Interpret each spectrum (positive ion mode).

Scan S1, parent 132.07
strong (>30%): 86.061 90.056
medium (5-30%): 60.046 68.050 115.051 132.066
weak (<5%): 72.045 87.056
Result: Formula: undetermined. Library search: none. It comes off at 663 s.

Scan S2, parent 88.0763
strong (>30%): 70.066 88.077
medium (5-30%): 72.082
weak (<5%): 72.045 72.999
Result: By mass alone: 72.082 C4H10N+, 72.045 C3H6NO+, 70.066 C4H8N+. Formula: undetermined. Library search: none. It comes off at 1636 s.

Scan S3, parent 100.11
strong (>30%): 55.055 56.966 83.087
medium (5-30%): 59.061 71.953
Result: Formula: undetermined. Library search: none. It comes off at 2117 s.

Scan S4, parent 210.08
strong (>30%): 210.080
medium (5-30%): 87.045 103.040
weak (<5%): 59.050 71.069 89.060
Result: By mass alone: 103.040 C4H7O3+, 89.060 C4H9O2+, 87.045 C4H7O2+, 59.050 C3H7O+. Formula: undetermined. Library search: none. It comes off at 345 s.

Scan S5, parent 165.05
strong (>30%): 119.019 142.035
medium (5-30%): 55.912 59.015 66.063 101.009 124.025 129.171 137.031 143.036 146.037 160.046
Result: Likely magnesium adduct ion: MgC6H9N2O2+. Confidence 0.94. It comes off at 553 s.

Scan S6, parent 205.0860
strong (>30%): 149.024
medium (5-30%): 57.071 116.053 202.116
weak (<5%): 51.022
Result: By mass alone: 57.071 C4H9+. Formula: undetermined. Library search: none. It comes off at 1805 s.

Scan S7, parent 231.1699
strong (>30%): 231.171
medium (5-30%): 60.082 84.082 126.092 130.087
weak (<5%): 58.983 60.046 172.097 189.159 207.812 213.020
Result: By mass alone: 84.082 C5H10N+, 60.082 C3H10N+, 60.046 C2H6NO+. Formula: undetermined. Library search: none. It comes off at 579 s.

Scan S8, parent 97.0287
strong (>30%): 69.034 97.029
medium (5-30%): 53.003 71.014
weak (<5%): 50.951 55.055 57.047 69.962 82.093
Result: By mass alone: 71.014 C3H3O2+, 69.034 C4H5O+. Formula: undetermined. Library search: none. It comes off at 630 s.

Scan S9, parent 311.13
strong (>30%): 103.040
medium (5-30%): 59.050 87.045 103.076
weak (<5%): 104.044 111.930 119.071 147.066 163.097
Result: By mass alone: 103.040 C4H7O3+, 87.045 C4H7O2+, 59.050 C3H7O+. Formula: undetermined. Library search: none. It comes off at 601 s.

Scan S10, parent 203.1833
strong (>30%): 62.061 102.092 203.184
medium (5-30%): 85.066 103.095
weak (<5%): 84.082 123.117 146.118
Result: The ion is C11H24NO2+. What was isolated is the M+1 isotope of that ion. Confidence 0.98. It comes off at 436 s.

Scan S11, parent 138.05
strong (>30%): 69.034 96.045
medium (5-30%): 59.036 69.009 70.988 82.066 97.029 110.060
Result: Formula: undetermined. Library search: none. It comes off at 457 s.

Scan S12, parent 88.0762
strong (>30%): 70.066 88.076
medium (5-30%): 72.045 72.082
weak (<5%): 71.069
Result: By mass alone: 72.082 C4H10N+, 72.045 C3H6NO+, 70.066 C4H8N+. Formula: undetermined. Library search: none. It comes off at 1234 s.

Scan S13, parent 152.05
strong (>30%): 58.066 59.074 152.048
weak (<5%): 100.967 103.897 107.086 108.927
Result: By mass alone: 58.066 C3H8N+. Formula: undetermined. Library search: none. It comes off at 970 s.

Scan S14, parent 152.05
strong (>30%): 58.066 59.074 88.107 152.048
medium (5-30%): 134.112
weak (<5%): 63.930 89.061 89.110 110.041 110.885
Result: By mass alone: 89.061 C4H9O2+, 58.066 C3H8N+. Formula: undetermined. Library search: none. It comes off at 1385 s.

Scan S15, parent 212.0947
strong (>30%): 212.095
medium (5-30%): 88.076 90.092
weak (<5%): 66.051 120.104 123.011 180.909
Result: By mass alone: 90.092 C4H12NO+, 88.076 C4H10NO+. Formula: undetermined. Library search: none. It comes off at 794 s.

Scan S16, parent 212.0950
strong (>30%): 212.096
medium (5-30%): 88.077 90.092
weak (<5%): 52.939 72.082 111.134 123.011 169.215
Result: By mass alone: 90.092 C4H12NO+, 88.077 C4H10NO+, 72.082 C4H10N+. Formula: undetermined. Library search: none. It comes off at 667 s.

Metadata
Sample origin: Geodermatophilaceae_bacterium
Mass spectrometer: Q Exactive
Preparation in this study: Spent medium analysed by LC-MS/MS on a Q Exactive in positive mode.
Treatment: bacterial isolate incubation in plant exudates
Method: Q Exactive, positive mode, LC-MS/MS
Strain: URHA0031
Material: spent medium
Study: Avena isolates exudates uptake
Tags: Avena, isolates, exudates, uptake
